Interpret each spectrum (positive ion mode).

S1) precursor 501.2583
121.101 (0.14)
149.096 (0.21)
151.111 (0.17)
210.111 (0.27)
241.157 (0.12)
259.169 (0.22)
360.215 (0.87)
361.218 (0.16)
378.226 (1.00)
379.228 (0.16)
Best ion formula, uncertain: C27H37N2O7+. Eluted at 485 s.
Fragment ions: 378.226 C21H32NO5+ | 360.215 C21H30NO4+ | 259.169 C17H23O2+ | 151.111 C10H15O+ | 149.096 C10H13O+ | 121.101 C9H13+

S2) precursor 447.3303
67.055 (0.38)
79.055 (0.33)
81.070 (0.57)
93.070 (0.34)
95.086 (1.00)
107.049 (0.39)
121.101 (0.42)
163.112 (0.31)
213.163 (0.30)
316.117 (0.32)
Tentative formulas, best first: C24H47O7+ (64% of fragment height). Top candidate: [M+H]+ of C24H46O7. If C24H47O7+: assigned ions: 213.163 C16H21+, 163.112 C11H15O+, 121.101 C9H13+, 107.049 C7H7O+, 95.086 C7H11+, 93.070 C7H9+, 81.070 C6H9+, 79.055 C6H7+, 67.055 C5H7+. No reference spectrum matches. Eluted at 490 s.

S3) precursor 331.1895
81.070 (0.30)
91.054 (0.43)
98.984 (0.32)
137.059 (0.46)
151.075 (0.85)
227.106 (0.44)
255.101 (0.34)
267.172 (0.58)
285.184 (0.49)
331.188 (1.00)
Neutral losses: CH2O2 to 285.184. By mass alone: 91.054 C7H7+, 81.070 C6H9+. No formula scored well. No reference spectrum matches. Eluted at 486 s.

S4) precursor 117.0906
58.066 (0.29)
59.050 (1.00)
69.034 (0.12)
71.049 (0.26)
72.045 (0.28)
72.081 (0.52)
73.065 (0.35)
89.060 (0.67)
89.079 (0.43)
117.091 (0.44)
Best ion formula, uncertain: C6H13O2+. Eluted at 482 s.
Fragment ions: 117.091 precursor | 89.060 C4H9O2+ | 73.065 C4H9O+ | 71.049 C4H7O+ | 69.034 C4H5O+ | 59.050 C3H7O+

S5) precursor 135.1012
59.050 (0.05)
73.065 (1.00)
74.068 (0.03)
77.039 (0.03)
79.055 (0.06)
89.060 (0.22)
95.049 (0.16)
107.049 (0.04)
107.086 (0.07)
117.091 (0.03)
[M+H]+ of C6H14O3, probably 2-(2-Ethoxyethoxy)ethanol, CCOCCOCCO. Eluted at 475 s.
Ranked candidates for C6H14O3 [M+H]+: 0.79 2-(2-Ethoxyethoxy)ethanol, CCOCCOCCO | 0.21 not listed
Fragment ions: 89.060 C4H9O2+ | 73.065 C4H9O+ | 59.050 C3H7O+

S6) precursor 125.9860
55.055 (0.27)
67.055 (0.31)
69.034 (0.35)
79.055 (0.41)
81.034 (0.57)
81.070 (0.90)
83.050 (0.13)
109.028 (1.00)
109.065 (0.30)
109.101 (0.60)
Likely calcium adduct ion: CaC3H4NO2+. A better scan would help confirm this. Eluted at 479 s.

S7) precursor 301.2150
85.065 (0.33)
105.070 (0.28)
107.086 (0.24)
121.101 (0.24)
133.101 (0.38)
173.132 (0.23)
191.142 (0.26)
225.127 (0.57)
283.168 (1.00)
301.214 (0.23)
Composition C20H29O2+; not identified further. Eluted at 492 s.
Fragment ions: 301.214 precursor | 191.142 C13H19O+ | 173.132 C13H17+ | 133.101 C10H13+ | 121.101 C9H13+ | 107.086 C8H11+ | 105.070 C8H9+ | 85.065 C5H9O+

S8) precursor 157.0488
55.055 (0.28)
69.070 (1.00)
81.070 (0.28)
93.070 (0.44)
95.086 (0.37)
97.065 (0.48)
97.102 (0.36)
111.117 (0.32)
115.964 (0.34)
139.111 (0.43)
Best ion formula, uncertain: C7H9O4+. Eluted at 482 s.

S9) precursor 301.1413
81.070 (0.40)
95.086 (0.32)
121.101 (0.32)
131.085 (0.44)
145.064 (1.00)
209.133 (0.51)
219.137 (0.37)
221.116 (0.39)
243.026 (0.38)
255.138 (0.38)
Best ion formula, uncertain: C18H21O4+. A better scan would help confirm this. Eluted at 484 s.
Fragment ions: 255.138 C17H19O2+ | 221.116 C13H17O3+ | 219.137 C14H19O2+ | 209.133 C16H17+ | 145.064 C10H9O+ | 131.085 C10H11+ | 121.101 C9H13+ | 95.086 C7H11+ | 81.070 C6H9+

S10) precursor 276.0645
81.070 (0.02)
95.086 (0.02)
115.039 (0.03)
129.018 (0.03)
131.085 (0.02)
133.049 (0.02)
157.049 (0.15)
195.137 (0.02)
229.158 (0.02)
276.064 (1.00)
By mass alone: 115.039 C5H7O3+, 95.086 C7H11+, 81.070 C6H9+. No formula scored well. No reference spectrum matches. Eluted at 491 s.

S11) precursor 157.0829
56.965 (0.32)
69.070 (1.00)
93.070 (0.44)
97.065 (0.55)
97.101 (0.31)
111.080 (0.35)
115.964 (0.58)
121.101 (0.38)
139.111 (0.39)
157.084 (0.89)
Best ion formula, uncertain: C6H14NaO3+. A better scan would help confirm this. Eluted at 491 s.

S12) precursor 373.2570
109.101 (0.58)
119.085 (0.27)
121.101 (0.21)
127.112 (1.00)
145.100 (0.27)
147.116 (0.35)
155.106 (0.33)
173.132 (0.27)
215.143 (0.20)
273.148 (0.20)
C20H37O6+; most likely C20H36O6 as [M+H]+. No structure assigned. Class: Prenol lipids. Eluted at 478 s.
Fragment ions: 173.132 C13H17+ | 155.106 C9H15O2+ | 147.116 C11H15+ | 145.100 C11H13+ | 127.112 C8H15O+ | 121.101 C9H13+ | 119.085 C9H11+ | 109.101 C8H13+

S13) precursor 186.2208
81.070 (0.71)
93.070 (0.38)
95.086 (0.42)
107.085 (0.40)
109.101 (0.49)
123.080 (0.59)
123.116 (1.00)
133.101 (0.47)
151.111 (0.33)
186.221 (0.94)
Composition C12H28N+; not identified further. Much of the strong signal is not assigned to this ion. Eluted at 478 s.

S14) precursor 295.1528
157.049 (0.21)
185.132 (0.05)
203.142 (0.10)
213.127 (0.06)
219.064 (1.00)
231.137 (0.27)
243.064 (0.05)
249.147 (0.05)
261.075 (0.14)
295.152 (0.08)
Best ion formula, uncertain: C16H23O5+. A better scan would help confirm this. Much of the strong signal is not assigned to this ion. Eluted at 482 s.

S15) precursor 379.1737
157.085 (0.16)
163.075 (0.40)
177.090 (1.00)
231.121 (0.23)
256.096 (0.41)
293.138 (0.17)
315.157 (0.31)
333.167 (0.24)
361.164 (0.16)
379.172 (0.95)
Neutral losses: H2O to 361.164. No formula scored well. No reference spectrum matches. Eluted at 475 s.

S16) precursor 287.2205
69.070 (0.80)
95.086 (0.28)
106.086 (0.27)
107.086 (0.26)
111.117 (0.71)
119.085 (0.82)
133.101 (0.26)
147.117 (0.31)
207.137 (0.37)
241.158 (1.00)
Best ion formula, uncertain: C16H31O4+. Eluted at 486 s.
Fragment ions: 207.137 C13H19O2+ | 147.117 C11H15+ | 133.101 C10H13+ | 119.085 C9H11+ | 111.117 C8H15+ | 107.086 C8H11+ | 95.086 C7H11+ | 69.070 C5H9+

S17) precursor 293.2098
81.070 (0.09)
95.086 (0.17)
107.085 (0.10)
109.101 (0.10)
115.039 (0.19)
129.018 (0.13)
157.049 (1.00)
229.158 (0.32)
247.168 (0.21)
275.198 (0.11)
Composition C18H29O3+; not identified further. This ion alone may not settle the call. Eluted at 487 s.

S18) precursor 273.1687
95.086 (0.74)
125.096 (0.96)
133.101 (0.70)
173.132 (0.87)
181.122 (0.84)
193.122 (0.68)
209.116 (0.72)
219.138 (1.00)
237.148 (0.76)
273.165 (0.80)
Neutral losses: 2 H2O to 237.148, 3 H2O to 219.138. By mass alone: 173.132 C13H17+, 133.101 C10H13+, 125.096 C8H13O+, 95.086 C7H11+. No formula scored well. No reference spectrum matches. Eluted at 480 s.

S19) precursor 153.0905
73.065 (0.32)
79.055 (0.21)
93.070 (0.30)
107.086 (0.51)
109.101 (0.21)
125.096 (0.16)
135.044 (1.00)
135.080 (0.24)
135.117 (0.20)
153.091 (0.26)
C9H13O2+; most likely C9H12O2 as [M+H]+. No structure assigned. Eluted at 481 s.
Fragment ions: 153.091 precursor | 135.080 C9H11O+ | 125.096 C8H13O+ | 109.101 C8H13+ | 107.086 C8H11+ | 93.070 C7H9+ | 79.055 C6H7+ | 73.065 C4H9O+

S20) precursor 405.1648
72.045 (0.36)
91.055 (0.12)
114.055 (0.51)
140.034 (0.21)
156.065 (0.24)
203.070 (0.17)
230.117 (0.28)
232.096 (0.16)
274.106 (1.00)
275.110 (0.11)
By mass alone: 140.034 C6H6NO3+, 114.055 C5H8NO2+, 91.055 C7H7+, 72.045 C3H6NO+. Tentative formulas, best first: C20H25N2O7+ (93% of fragment height). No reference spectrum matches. Eluted at 476 s.

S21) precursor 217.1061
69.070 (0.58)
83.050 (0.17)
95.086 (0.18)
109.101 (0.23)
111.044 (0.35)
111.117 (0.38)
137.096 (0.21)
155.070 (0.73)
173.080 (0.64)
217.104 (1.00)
Tentative formulas, best first: C10H17O5+ (100% of fragment height). If C10H17O5+: fragment formulas: 173.080 C8H13O4+, 155.070 C8H11O3+, 137.096 C9H13O+, 111.117 C8H15+, 111.044 C6H7O2+, 109.101 C8H13+, 95.086 C7H11+, 83.050 C5H7O+, 69.070 C5H9+. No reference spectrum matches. Eluted at 488 s.

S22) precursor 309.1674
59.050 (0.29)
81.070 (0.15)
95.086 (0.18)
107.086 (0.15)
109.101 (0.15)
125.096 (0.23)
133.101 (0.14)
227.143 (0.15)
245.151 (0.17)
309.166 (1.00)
Neutral losses: CH2O2 + H2O to 245.151. Tentative formulas, best first: C17H25O5+ (81% of fragment height). Top candidate: [M+H]+ of C17H24O5. If C17H25O5+: fragments: 227.143 C16H19O+, 133.101 C10H13+, 125.096 C8H13O+, 109.101 C8H13+, 107.086 C8H11+, 95.086 C7H11+, 81.070 C6H9+, 59.050 C3H7O+. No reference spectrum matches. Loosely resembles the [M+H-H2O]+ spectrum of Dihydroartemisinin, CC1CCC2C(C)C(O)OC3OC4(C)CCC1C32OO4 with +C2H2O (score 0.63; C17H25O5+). Eluted at 475 s.

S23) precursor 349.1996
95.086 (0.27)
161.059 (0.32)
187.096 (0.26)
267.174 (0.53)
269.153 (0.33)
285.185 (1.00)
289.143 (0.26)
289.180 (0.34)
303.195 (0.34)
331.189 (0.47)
C20H29O5+; most likely C20H28O5 as [M+H]+. No structure assigned. Eluted at 487 s.
Fragment ions: 303.195 C19H27O3+ | 289.180 C18H25O3+ | 289.143 C17H21O4+ | 285.185 C19H25O2+ | 269.153 C18H21O2+ | 267.174 C19H23O+ | 187.096 C9H15O4+ | 161.059 C10H9O2+ | 95.086 C7H11+

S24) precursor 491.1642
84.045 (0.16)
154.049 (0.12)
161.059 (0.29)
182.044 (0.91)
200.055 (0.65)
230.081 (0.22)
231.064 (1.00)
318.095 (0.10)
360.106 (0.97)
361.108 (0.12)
Tentative formulas, best first: C23H27N2O10+ (94% of fragment height). If C23H27N2O10+: main product ions: 231.064 C13H11O4+, 230.081 C13H12NO3+, 200.055 C8H10NO5+, 182.044 C8H8NO4+, 161.059 C10H9O2+, 154.049 C7H8NO3+, 84.045 C4H6NO+. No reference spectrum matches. Eluted at 491 s.

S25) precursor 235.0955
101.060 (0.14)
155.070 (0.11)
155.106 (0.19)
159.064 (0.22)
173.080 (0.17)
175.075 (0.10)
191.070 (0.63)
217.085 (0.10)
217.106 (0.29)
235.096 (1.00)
C13H15O4+; most likely C13H14O4 as [M+H]+. No structure assigned. Eluted at 477 s.
Ranked candidates for C13H14O4 [M+H]+: 0.13 7-hydroxy-2-[(2S)-2-hydroxypropyl]-5-methylchromen-4-one, Cc1cc(O)cc2oc(CC(C)O)cc(=O)c12 | 0.03 5-Hydroxy-2-(2-hydroxypropyl)-7-methyl-4H-chromen-4-one, Cc1cc(O)c2c(=O)cc(CC(C)O)oc2c1 | 0.84 not listed
Fragment ions: 235.096 precursor | 217.085 C13H13O3+ | 191.070 C11H11O3+ | 175.075 C11H11O2+ | 159.064 C7H11O4+ | 155.070 C8H11O3+ | 101.060 C5H9O2+

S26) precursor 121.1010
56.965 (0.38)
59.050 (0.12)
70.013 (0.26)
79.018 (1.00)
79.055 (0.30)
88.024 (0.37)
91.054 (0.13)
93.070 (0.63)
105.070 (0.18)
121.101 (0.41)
Composition C9H13+; not identified further. A better scan would help confirm this. Much of the strong signal is not assigned to this ion. Eluted at 489 s.

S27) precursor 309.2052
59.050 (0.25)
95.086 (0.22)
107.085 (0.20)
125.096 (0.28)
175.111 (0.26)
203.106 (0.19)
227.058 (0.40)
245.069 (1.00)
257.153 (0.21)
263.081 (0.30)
Composition C18H29O4+; not identified further. Eluted at 480 s.
Fragment ions: 257.153 C17H21O2+ | 175.111 C12H15O+ | 125.096 C8H13O+ | 107.085 C8H11+ | 95.086 C7H11+ | 59.050 C3H7O+

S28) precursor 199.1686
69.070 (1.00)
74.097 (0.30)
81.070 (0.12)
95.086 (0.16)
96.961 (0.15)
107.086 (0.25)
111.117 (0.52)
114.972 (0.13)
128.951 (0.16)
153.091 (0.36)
C12H23O2+; most likely C12H22O2 as [M+H]+. No structure assigned. Eluted at 487 s.
Fragment ions: 111.117 C8H15+ | 107.086 C8H11+ | 95.086 C7H11+ | 81.070 C6H9+ | 69.070 C5H9+

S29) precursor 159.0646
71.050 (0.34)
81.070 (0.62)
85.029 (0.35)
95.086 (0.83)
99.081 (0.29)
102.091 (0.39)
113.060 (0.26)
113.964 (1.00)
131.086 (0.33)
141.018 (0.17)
Composition C7H11O4+; not identified further. A better scan would help confirm this. Eluted at 477 s.

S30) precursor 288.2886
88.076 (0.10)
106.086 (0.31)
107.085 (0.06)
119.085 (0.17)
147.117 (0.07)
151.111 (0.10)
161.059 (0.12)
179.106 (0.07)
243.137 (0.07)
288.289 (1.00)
Best ion formula, uncertain: C17H38NO2+. Eluted at 479 s.

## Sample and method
Listed for the study as a whole: Bacteria, Fungi
MS platform: Q Exactive Plus
Setting: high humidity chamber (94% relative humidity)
Material: building material coupon swab
Title: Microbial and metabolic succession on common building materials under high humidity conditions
